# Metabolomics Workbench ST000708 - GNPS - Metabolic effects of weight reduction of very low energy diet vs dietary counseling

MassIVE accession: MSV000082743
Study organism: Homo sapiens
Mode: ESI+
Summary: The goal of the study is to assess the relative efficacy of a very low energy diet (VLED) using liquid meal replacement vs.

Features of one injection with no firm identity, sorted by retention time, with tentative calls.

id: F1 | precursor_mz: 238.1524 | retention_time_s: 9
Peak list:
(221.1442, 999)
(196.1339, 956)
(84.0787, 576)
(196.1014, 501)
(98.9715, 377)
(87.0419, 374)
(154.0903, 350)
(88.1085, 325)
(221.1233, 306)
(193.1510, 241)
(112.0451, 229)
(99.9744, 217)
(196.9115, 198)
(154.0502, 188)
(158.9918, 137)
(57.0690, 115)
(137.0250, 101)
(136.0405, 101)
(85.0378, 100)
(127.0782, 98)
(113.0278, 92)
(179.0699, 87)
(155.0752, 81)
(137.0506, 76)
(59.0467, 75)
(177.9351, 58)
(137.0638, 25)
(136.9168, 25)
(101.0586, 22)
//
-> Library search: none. Formula: undetermined. Small ions: 57.0690 C4H9+.

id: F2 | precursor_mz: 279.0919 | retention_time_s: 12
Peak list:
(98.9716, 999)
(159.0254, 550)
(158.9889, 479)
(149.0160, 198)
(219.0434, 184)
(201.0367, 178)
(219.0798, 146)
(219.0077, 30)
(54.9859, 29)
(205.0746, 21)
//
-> Composition C18H16OP+; not identified further. A better scan would help confirm this. Much of the strong signal is not assigned to this ion.

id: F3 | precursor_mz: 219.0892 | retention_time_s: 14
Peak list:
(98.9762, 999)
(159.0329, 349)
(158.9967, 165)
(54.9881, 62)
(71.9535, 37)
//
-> Reads as metal adduct ion. Confidence 0.71.

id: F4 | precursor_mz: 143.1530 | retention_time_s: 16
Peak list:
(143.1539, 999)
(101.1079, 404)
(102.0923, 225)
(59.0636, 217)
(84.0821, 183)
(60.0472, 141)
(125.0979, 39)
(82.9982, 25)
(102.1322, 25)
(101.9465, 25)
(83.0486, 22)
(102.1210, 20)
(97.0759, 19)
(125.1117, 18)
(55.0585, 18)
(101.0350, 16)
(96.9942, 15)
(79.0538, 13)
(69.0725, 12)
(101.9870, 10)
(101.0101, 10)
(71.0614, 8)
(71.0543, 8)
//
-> Best ion formula, uncertain: C8H19N2+. This spectrum alone may not be enough to confirm it.

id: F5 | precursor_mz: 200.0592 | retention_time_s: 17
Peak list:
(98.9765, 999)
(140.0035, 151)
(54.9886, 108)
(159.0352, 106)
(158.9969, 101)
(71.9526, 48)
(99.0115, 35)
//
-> Reads as calcium adduct ion (CaC7H14NO3+). Confidence 0.58.

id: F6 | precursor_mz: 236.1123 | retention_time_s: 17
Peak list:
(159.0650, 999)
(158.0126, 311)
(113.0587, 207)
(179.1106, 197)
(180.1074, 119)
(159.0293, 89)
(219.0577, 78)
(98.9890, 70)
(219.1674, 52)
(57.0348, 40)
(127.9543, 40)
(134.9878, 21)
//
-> [M+NH4]+ of C9H14O6, probably triacetin, CC(=O)OCC(COC(C)=O)OC(C)=O. A better scan would help confirm this. Confidence 0.75.
Chance of each structure for C9H14O6 [M+NH4]+: triacetin, CC(=O)OCC(COC(C)=O)OC(C)=O (0.75) | other (0.25)
Assigned peaks: 113.0587 C6H9O2+ | 159.0293 C6H7O5+ loss of C3H11NO | 159.0650 C7H11O4+ loss of C2H7NO2

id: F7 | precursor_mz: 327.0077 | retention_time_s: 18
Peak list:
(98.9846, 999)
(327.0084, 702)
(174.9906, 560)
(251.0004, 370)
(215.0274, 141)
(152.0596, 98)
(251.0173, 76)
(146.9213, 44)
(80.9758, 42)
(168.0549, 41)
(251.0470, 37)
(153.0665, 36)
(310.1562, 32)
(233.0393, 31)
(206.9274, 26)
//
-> C9H19Cl3O4P+; most likely C9H18Cl3O4P as [M+H]+. No structure assigned.

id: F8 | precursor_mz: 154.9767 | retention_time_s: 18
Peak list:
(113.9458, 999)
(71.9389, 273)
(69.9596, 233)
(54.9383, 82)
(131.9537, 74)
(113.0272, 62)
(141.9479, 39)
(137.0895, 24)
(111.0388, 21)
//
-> Reads as inorganic or metal-containing ion. Confidence 0.80.
